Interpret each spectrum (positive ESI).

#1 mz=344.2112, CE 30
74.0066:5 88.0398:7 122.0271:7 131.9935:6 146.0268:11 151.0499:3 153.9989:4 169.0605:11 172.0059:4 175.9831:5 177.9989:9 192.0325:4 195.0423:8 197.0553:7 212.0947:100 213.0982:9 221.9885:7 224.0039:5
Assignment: Low-mass fragments fit 88.0398 C3H6NO2+. No confident formula. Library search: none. Observed at 12.6 min.

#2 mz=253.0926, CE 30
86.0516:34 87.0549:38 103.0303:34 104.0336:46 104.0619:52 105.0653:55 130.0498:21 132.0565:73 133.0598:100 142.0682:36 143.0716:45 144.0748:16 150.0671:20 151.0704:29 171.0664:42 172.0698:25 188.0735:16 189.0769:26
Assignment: Losses from the precursor: CH2O2 + H2O to 189.0769. Low-mass fragments fit 130.0498 C5H8NO3+, 105.0653 C3H9N2O2+, 87.0549 C3H7N2O+. No confident formula. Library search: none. Observed at 12.4 min.

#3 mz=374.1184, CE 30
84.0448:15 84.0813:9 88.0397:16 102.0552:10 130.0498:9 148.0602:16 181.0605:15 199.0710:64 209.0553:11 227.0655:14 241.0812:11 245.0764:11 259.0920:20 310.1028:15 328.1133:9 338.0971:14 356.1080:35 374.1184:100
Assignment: Ion formula probably C14H20N3O9+. (p = 0.79). Observed at 12.3 min.
Peaks: m/z 84.0448 C4H6NO+; m/z 84.0813 C5H10N+; m/z 88.0397 C3H6NO2+; m/z 102.0552 C4H8NO2+; m/z 130.0498 C5H8NO3+; m/z 148.0602 C5H10NO4+; m/z 181.0605 C8H9N2O3+; m/z 199.0710 C8H11N2O4+; m/z 209.0553 C9H9N2O4+; m/z 227.0655 C9H11N2O5+; m/z 241.0812 C10H13N2O5+; m/z 245.0764 C9H13N2O6+; m/z 259.0920 C10H15N2O6+; m/z 310.1028 C13H16N3O6+ (CH2O2 + H2O lost); m/z 328.1133 C13H18N3O7+ (CH2O2 lost); m/z 356.1080 C14H18N3O8+ (H2O lost); m/z 374.1184 C14H20N3O9+ (precursor)

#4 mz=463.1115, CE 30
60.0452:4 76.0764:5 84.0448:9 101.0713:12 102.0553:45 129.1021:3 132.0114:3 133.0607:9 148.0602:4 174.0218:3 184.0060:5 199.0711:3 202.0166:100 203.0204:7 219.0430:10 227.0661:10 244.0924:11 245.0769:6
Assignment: Low-mass fragments fit 102.0553 C4H8NO2+, 101.0713 C4H9N2O+, 84.0448 C4H6NO+. No confident formula. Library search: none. Observed at 12.2 min.

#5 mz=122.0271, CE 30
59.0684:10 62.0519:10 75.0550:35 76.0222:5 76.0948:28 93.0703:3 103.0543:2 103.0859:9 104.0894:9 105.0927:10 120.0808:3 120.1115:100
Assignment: The ion is C3H8NO2S+. May be an in-source fragment. Much of the strong signal is not assigned to this ion. The spectrum may be mixed. Observed at 12.4 min.

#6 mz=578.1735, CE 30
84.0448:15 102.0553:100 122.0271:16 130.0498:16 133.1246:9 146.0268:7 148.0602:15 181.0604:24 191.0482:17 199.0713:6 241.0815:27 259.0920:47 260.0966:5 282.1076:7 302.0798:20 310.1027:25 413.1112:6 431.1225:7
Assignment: Low-mass fragments fit 130.0498 C5H8NO3+, 102.0553 C4H8NO2+, 84.0448 C4H6NO+. Possible markers: 84.0448 (glutamate or glutamine fragment). No confident formula. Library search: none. Observed at 12.5 min.

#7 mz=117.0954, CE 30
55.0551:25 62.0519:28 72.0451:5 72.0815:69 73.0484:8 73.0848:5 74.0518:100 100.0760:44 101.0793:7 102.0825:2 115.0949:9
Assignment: No confident formula. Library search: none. The spectrum may be mixed. Observed at 12.5 min.

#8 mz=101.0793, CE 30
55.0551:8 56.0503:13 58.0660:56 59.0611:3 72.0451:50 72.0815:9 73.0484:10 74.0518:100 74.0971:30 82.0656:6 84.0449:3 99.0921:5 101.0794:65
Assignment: No confident formula. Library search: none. Observed at 12.6 min.

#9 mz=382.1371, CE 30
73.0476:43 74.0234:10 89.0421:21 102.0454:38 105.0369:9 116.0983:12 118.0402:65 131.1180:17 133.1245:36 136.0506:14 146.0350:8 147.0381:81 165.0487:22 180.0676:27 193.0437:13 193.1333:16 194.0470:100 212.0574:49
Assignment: Low-mass fragments fit 131.1180 C6H15N2O+, 118.0402 C6H4N3+, 74.0234 C2H4NO2+. No confident formula. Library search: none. Observed at 12.5 min.

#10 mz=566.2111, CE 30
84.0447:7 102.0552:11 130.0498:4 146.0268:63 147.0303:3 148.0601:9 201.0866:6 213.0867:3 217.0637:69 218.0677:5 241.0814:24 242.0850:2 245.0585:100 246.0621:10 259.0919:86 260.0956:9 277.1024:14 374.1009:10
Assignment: Low-mass fragments fit 102.0552 C4H8NO2+, 84.0447 C4H6NO+. No confident formula. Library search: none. Observed at 12.9 min.

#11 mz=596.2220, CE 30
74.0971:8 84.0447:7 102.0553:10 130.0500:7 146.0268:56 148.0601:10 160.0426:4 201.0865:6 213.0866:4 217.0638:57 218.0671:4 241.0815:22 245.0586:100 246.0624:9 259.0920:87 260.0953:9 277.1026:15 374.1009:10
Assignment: Low-mass fragments fit 130.0500 C5H8NO3+, 102.0553 C4H8NO2+, 84.0447 C4H6NO+, 74.0971 C4H12N+. No confident formula. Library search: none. Observed at 12.9 min.

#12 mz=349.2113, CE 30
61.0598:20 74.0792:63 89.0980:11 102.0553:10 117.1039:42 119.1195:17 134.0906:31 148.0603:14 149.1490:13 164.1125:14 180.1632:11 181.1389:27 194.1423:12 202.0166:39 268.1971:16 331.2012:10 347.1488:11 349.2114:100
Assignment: Losses from the precursor: H2O to 331.2012. Low-mass fragments fit 102.0553 C4H8NO2+. No confident formula. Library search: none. Observed at 12.7 min.

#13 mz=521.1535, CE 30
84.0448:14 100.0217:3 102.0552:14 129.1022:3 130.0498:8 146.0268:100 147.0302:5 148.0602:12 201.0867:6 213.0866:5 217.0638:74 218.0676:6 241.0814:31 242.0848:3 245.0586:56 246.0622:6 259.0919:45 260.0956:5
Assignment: Low-mass fragments fit 130.0498 C5H8NO3+, 102.0552 C4H8NO2+, 84.0448 C4H6NO+. No confident formula. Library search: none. Observed at 12.8 min.

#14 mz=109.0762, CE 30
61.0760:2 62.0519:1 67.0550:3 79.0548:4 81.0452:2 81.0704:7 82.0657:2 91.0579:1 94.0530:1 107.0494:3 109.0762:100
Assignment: C6H9N2+; most likely C6H8N2 as [M+H]+. No structure assigned. Observed at 12.6 min.

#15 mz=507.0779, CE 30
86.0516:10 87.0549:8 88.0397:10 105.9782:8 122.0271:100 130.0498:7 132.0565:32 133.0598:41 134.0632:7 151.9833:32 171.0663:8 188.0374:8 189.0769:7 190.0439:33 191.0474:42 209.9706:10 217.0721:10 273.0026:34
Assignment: Low-mass fragments fit 130.0498 C5H8NO3+, 88.0397 C3H6NO2+, 87.0549 C3H7N2O+. No confident formula. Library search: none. Observed at 12.8 min.

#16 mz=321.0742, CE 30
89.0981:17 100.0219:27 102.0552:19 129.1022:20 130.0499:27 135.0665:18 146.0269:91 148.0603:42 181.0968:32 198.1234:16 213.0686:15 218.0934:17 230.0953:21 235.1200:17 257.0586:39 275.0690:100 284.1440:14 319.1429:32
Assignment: Ion formula probably C11H17N2O7S+. Class: Carboxylic acids and derivatives. (p = 0.63). Observed at 12.7 min.
Peaks: m/z 100.0219 C4H6NS+; m/z 102.0552 C4H8NO2+; m/z 129.1022 C6H13N2O+; m/z 130.0499 C5H8NO3+; m/z 146.0269 C5H8NO2S+; m/z 148.0603 C5H10NO4+; m/z 181.0968 C9H13N2O2+; m/z 213.0686 C9H13N2O2S+; m/z 257.0586 C10H13N2O4S+ (CH2O2 + H2O lost); m/z 275.0690 C10H15N2O5S+ (CH2O2 lost)

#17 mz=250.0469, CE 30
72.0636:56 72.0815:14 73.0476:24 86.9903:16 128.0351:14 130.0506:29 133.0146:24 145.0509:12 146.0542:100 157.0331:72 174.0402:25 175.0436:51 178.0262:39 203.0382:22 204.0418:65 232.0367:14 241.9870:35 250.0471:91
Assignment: Losses from the precursor: H2O to 232.0367, CH2O2 to 204.0418. Low-mass fragments fit 145.0509 C7H5N4+, 130.0506 C5H8NO3+, 72.0815 C4H10N+. No confident formula. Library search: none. Observed at 12.9 min.

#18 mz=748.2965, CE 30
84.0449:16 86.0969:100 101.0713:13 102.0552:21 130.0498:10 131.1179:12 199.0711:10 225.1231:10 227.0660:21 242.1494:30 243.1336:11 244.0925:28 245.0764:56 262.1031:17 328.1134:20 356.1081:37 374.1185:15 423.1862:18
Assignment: Low-mass fragments fit 131.1179 C6H15N2O+, 130.0498 C5H8NO3+, 102.0552 C4H8NO2+, 101.0713 C4H9N2O+, 86.0969 C5H12N+, 84.0449 C4H6NO+. Possible markers: 86.0969 (leucine or isoleucine immonium), 84.0449 (glutamate or glutamine fragment). No confident formula. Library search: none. Observed at 12.9 min.

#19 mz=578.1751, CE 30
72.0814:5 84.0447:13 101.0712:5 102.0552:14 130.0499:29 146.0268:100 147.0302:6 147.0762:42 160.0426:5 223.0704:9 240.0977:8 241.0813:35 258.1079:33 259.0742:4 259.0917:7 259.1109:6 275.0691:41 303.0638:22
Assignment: Low-mass fragments fit 147.0762 C5H11N2O3+, 130.0499 C5H8NO3+, 102.0552 C4H8NO2+, 84.0447 C4H6NO+. No confident formula. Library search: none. Observed at 12.9 min.

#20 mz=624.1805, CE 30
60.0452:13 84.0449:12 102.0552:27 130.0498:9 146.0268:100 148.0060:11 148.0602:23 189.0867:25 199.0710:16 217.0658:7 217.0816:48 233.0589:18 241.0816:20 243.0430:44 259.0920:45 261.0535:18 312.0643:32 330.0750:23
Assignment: Low-mass fragments fit 130.0498 C5H8NO3+, 102.0552 C4H8NO2+, 84.0449 C4H6NO+. No confident formula. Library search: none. Observed at 12.8 min.

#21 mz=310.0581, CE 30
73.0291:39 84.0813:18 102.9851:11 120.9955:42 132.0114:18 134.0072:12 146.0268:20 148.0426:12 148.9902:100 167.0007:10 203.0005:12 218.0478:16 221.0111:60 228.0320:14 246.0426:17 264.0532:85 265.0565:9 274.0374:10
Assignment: Losses from the precursor: 2 H2O to 274.0374, CH2O2 to 264.0532, CH2O2 + H2O to 246.0426. Ranked ion formulas (unconfirmed): C10H16NO8S+ 0.53; C12H13N3O5P+ 0.11. Under C10H16NO8S+: fragment formulas: 274.0374 C10H12NO6S+, 264.0532 C9H14NO6S+, 246.0426 C9H12NO5S+, 228.0320 C9H10NO4S+, 221.0111 C7H9O6S+, 218.0478 C8H12NO4S+, 203.0005 C7H7O5S+, 167.0007 C4H7O5S+, 148.9902 C4H5O4S+, 148.0426 C5H10NO2S+, 146.0268 C5H8NO2S+, 132.0114 C4H6NO2S+, 120.9955 C3H5O3S+, 102.9851 C3H3O2S+, 84.0813 C5H10N+, 73.0291 C3H5O2+. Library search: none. Observed at 12.9 min.

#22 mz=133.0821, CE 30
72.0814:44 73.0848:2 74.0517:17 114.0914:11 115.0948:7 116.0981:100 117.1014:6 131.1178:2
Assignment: No confident formula. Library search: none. The spectrum may be mixed. Observed at 12.5 min.

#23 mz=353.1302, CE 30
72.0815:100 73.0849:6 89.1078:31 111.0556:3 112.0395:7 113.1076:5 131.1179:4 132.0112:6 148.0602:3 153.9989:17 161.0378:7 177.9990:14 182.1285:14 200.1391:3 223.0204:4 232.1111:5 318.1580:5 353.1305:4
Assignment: Low-mass fragments fit 113.1076 C6H13N2+, 112.0395 C5H6NO2+, 89.1078 C4H13N2+, 72.0815 C4H10N+. Ranked ion formulas (unconfirmed): C11H21N4O9+ 0.32; C12H25N4O4S2+ 0.10. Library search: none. Observed at 13.0 min.

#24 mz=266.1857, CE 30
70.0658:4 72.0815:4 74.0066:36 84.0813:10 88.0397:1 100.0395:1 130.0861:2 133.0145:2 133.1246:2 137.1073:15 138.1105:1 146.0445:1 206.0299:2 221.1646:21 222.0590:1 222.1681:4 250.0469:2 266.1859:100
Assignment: Losses from the precursor: CH3NO to 221.1646. Low-mass fragments fit 137.1073 C8H13N2+, 84.0813 C5H10N+, 72.0815 C4H10N+, 70.0658 C4H8N+. Possible markers: 84.0813 (lysine or pipecolate immonium). No confident formula. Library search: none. Observed at 12.8 min.

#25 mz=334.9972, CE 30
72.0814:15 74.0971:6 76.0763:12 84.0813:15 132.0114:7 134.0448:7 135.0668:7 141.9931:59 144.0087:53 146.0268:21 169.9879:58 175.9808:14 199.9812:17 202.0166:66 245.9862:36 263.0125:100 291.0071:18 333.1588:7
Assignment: C8H12N2NaO7S2+; most likely C8H12N2O7S2 as [M+Na]+. No structure assigned. Another ion of the same compound would help confirm this. (p = 0.89). Observed at 12.7 min.
Peaks: m/z 72.0814 C4H10N+; m/z 76.0763 C3H10NO+; m/z 84.0813 C5H10N+; m/z 132.0114 C4H6NO2S+; m/z 134.0448 C4H8NO4+; m/z 141.9931 C3H5NNaO2S+; m/z 146.0268 C5H8NO2S+; m/z 169.9879 C4H5NNaO3S+; m/z 202.0166 C7H8NO4S+; m/z 245.9862 C6H9NNaO4S2+ (C2H3NO3 lost); m/z 263.0125 C6H12N2NaO4S2+ (C2O3 lost); m/z 291.0071 C7H12N2NaO5S2+ (CO2 lost)

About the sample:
Organism: Mus musculus gut microbiota
MS platform: Thermo Q Exactive Orbitrap
Time: 24 h
Treatment: 13C-inulin
Material: culture medium of fecal microbiota
Dose: 4 g/L
Method: HILIC positive mode
Sample metadata: matrix: Media
Study: Analysis of metabolites in gut microbioal culture media and microbial cells
